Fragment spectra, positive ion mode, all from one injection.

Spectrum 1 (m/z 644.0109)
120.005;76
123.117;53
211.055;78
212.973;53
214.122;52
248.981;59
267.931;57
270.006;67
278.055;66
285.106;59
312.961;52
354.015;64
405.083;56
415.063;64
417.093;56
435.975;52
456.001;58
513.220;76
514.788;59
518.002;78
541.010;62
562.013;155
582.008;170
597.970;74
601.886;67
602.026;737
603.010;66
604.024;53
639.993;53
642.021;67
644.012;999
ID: Mass differences fit C2H6O to 597.970. Small ions: 123.117 C9H15+. Eluted at 63 s.

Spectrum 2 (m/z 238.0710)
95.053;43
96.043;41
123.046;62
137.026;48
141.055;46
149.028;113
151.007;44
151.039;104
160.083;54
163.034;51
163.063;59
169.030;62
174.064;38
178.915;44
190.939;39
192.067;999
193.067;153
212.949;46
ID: Ion formula C11H12NO5+; adduct and structure open. A better scan would help confirm this. Eluted at 135 s.

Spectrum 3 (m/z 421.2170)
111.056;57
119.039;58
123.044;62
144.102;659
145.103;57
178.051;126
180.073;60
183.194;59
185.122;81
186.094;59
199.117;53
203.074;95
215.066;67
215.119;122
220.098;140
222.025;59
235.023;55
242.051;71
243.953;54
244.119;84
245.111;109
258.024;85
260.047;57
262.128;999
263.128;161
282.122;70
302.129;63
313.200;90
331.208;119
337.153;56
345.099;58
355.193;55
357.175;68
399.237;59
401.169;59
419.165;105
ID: Small ions: 123.044 C7H7O2+, 111.056 C5H7N2O+. Eluted at 162 s.

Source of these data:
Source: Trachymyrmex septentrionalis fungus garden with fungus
Instrument: maXis
Sample metadata: method: C18 reverse phase, ESI positive, maXis Q-TOF; extract: dichloromethane-methanol 2:1; material: fungus garden; strain: JKS1884
Dataset: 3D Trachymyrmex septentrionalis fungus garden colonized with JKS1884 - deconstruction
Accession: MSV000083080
